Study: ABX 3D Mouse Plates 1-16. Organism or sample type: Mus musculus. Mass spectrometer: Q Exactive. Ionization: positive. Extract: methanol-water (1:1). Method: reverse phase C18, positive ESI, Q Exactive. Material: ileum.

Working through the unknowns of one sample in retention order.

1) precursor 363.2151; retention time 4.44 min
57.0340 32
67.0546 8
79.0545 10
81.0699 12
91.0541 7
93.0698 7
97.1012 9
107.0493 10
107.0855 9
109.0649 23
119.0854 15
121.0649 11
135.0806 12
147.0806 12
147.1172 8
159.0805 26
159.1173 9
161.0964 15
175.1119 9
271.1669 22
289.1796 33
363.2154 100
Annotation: Tentative composition C21H31O5+. Estimated probability 0.67.
Peak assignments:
- 363.2154 = C21H31O5+ (precursor)
- 289.1796 = C18H25O3+ (loss of C3H6O2)
- 175.1119 = C12H15O+
- 161.0964 = C11H13O+
- 159.1173 = C12H15+
- 159.0805 = C11H11O+
- 147.1172 = C11H15+
- 147.0806 = C10H11O+
- 135.0806 = C9H11O+
- 121.0649 = C8H9O+
- 119.0854 = C9H11+
- 109.0649 = C7H9O+
- 107.0855 = C8H11+
- 107.0493 = C7H7O+
- 97.1012 = C7H13+
- 93.0698 = C7H9+
- 91.0541 = C7H7+
- 81.0699 = C6H9+
- 79.0545 = C6H7+
- 67.0546 = C5H7+
- 57.0340 = C3H5O+

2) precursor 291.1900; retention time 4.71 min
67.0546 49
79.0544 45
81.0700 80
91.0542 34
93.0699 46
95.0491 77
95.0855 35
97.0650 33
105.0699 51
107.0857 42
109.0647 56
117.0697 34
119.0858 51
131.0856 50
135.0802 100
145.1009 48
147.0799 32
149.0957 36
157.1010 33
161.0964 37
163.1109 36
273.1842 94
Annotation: By mass alone: 157.1010 C12H13+, 145.1009 C11H13+, 131.0856 C10H11+, 119.0858 C9H11+, 117.0697 C9H9+, 107.0857 C8H11+, 105.0699 C8H9+, 97.0650 C6H9O+, 95.0855 C7H11+, 93.0699 C7H9+, 91.0542 C7H7+, 81.0700 C6H9+, 79.0544 C6H7+, 67.0546 C5H7+.

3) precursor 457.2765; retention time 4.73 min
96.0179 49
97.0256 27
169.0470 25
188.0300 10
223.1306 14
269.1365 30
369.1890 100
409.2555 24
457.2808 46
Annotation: Formula candidates: C22H42NaO8+ 0.47.

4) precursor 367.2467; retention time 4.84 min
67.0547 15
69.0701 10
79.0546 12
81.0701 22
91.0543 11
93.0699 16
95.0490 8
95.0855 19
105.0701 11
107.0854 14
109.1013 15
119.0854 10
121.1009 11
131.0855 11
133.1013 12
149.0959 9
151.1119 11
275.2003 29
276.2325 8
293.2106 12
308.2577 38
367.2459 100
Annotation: Tentative composition C21H35O5+. Estimated probability 0.69.
Peak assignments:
- 367.2459 = C21H35O5+ (precursor)
- 293.2106 = C18H29O3+ (loss of C3H6O2)
- 275.2003 = C18H27O2+ (loss of C3H8O3)
- 151.1119 = C10H15O+
- 149.0959 = C10H13O+
- 133.1013 = C10H13+
- 131.0855 = C10H11+
- 121.1009 = C9H13+
- 119.0854 = C9H11+
- 109.1013 = C8H13+
- 107.0854 = C8H11+
- 105.0701 = C8H9+
- 95.0855 = C7H11+
- 95.0490 = C6H7O+
- 93.0699 = C7H9+
- 91.0543 = C7H7+
- 81.0701 = C6H9+
- 79.0546 = C6H7+
- 69.0701 = C5H9+
- 67.0547 = C5H7+

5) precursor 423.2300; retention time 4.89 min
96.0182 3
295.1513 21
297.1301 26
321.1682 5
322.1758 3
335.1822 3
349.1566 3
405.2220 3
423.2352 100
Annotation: Formula candidates: C22H35N2O4S+ 0.15.

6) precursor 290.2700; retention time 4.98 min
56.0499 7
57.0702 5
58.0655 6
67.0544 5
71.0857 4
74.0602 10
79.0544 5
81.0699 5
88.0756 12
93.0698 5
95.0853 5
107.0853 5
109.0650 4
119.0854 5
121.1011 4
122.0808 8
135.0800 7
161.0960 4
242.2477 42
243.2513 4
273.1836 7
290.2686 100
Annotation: Tentative composition C16H36NO3+. A better scan would help confirm this. Estimated probability 0.52.
Peak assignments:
- 290.2686 = C16H36NO3+ (precursor)
- 242.2477 = C15H32NO+ (loss of CH4O2)
- 122.0808 = C4H12NO3+
- 121.1011 = C9H13+
- 119.0854 = C9H11+
- 109.0650 = C7H9O+
- 107.0853 = C8H11+
- 95.0853 = C7H11+
- 93.0698 = C7H9+
- 88.0756 = C4H10NO+
- 81.0699 = C6H9+
- 79.0544 = C6H7+
- 74.0602 = C3H8NO+
- 71.0857 = C5H11+
- 67.0544 = C5H7+
- 58.0655 = C3H8N+
- 57.0702 = C4H9+
- 56.0499 = C3H6N+

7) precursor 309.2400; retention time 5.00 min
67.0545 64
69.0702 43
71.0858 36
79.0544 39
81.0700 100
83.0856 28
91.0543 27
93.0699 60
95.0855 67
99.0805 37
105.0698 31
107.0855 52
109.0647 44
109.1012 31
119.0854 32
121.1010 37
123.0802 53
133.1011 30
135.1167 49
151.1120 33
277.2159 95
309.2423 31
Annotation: By mass alone: 109.1012 C8H13+, 109.0647 C7H9O+, 107.0855 C8H11+, 105.0698 C8H9+, 99.0805 C6H11O+, 95.0855 C7H11+, 93.0699 C7H9+, 91.0543 C7H7+, 83.0856 C6H11+, 81.0700 C6H9+, 79.0544 C6H7+, 71.0858 C5H11+, 69.0702 C5H9+, 67.0545 C5H7+.

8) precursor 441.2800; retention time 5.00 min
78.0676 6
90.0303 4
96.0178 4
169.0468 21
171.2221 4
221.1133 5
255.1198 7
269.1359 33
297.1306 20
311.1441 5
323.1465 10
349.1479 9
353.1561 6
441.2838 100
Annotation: Tentative composition C20H43NO7P+. What was isolated is the M+1 isotope of that ion.

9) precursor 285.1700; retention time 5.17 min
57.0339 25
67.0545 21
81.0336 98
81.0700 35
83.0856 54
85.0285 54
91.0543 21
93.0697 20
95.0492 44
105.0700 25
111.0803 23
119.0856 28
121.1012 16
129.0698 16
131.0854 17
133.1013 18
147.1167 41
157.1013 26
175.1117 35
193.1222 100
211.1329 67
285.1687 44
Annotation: C15H25O5+; most likely C15H24O5 as [M+H]+. No structure assigned. Class: Fatty Acyls. Estimated probability 0.73.
Peak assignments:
- 285.1687 = C15H25O5+ (precursor)
- 211.1329 = C12H19O3+ (loss of C3H6O2)
- 193.1222 = C12H17O2+ (loss of C3H8O3)
- 175.1117 = C12H15O+
- 157.1013 = C12H13+
- 147.1167 = C11H15+
- 133.1013 = C10H13+
- 131.0854 = C10H11+
- 129.0698 = C10H9+
- 121.1012 = C9H13+
- 119.0856 = C9H11+
- 111.0803 = C7H11O+
- 105.0700 = C8H9+
- 95.0492 = C6H7O+
- 93.0697 = C7H9+
- 91.0543 = C7H7+
- 85.0285 = C4H5O2+
- 83.0856 = C6H11+
- 81.0700 = C6H9+
- 81.0336 = C5H5O+
- 67.0545 = C5H7+
- 57.0339 = C3H5O+
Possible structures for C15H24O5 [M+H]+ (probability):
- 0.11 O=C(CCCCCCCc1ccco1)OCC(O)CO (in silico)
- 0.10 CCC=CCC1C(=O)CCC1CC(=O)OCC(O)CO
- 0.79 none of these

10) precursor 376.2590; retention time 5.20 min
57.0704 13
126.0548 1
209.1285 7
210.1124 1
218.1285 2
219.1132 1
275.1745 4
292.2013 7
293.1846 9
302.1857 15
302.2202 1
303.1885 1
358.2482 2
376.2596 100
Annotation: Likely CC(C)(C)C(=O)Nc1cc(NC(=O)C(C)(C)C)cc(NC(=O)C(C)(C)C)c1 (C21H33N3O3, [M+H]+). Estimated probability 0.76.
Peak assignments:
- 376.2596 = C21H34N3O3+ (precursor)
- 358.2482 = C21H32N3O2+ (loss of H2O)
- 302.1857 = C17H24N3O2+ (loss of C4H10O)
- 292.2013 = C16H26N3O2+ (loss of C5H8O)
- 275.1745 = C16H23N2O2+
- 219.1132 = C12H15N2O2+
- 218.1285 = C12H16N3O+
- 210.1124 = C11H16NO3+
- 209.1285 = C11H17N2O2+
- 126.0548 = C6H8NO2+
- 57.0704 = C4H9+
Possible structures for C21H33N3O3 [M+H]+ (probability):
- 0.76 CC(C)(C)C(=O)Nc1cc(NC(=O)C(C)(C)C)cc(NC(=O)C(C)(C)C)c1
- 0.24 none of these

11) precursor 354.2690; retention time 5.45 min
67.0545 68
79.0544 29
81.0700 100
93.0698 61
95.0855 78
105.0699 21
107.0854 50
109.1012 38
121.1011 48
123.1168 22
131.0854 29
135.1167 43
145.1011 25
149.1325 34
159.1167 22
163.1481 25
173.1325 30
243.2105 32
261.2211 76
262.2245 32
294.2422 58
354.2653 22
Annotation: By mass alone: 163.1481 C12H19+, 149.1325 C11H17+, 145.1011 C11H13+, 135.1167 C10H15+, 131.0854 C10H11+, 123.1168 C9H15+, 121.1011 C9H13+, 109.1012 C8H13+, 107.0854 C8H11+, 105.0699 C8H9+, 95.0855 C7H11+, 93.0698 C7H9+, 81.0700 C6H9+, 79.0544 C6H7+, 67.0545 C5H7+.

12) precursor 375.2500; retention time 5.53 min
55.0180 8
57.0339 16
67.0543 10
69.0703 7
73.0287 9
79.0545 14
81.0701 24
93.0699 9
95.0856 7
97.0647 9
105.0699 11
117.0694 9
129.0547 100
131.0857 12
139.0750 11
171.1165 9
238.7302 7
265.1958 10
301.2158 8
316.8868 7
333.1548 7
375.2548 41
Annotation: Tentative composition C21H36NaO4+. This ion alone may not settle the call. Estimated probability 0.78.
Peak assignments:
- 375.2548 = C21H36NaO4+ (precursor)
- 301.2158 = C20H29O2+ (loss of CH7NaO2)
- 265.1958 = C20H25+
- 171.1165 = C13H15+
- 139.0750 = C8H11O2+
- 131.0857 = C10H11+
- 129.0547 = C6H9O3+
- 117.0694 = C9H9+
- 105.0699 = C8H9+
- 97.0647 = C6H9O+
- 95.0856 = C7H11+
- 93.0699 = C7H9+
- 81.0701 = C6H9+
- 79.0545 = C6H7+
- 73.0287 = C3H5O2+
- 69.0703 = C5H9+
- 67.0543 = C5H7+
- 57.0339 = C3H5O+
- 55.0180 = C3H3O+

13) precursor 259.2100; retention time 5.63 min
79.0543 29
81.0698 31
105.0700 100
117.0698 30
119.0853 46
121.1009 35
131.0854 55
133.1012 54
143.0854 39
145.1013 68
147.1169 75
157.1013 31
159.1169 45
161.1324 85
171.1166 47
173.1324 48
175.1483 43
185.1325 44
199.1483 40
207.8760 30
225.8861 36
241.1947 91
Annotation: No confident match or formula.

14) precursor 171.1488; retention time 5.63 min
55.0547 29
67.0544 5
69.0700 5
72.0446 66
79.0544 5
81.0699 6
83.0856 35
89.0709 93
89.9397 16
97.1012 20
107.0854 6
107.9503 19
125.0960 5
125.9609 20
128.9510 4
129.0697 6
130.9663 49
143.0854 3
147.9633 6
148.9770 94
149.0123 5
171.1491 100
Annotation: Tentative composition C9H19N2O+. Estimated probability 0.86.
Peak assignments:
- 171.1491 = C9H19N2O+ (precursor)
- 125.0960 = C8H13O+ (loss of CH6N2)
- 107.0854 = C8H11+ (loss of CH8N2O)
- 97.1012 = C7H13+ (loss of C2H6N2O)
- 89.0709 = C3H9N2O+ (loss of C6H10)
- 83.0856 = C6H11+ (loss of C3H8N2O)
- 81.0699 = C6H9+ (loss of C3H10N2O)
- 79.0544 = C6H7+ (loss of C3H12N2O)
- 72.0446 = C3H6NO+ (loss of C6H13N)
- 69.0700 = C5H9+
- 67.0544 = C5H7+
- 55.0547 = C4H7+

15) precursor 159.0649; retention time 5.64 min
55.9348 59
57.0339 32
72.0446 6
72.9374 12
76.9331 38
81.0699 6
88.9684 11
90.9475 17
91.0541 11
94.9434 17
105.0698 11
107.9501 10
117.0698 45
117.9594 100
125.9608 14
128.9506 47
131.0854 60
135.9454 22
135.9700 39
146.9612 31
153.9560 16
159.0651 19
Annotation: C7H11O4+; most likely C7H10O4 as [M+H]+. No structure assigned. Some main peaks are unassigned, so the spectrum may be mixed.
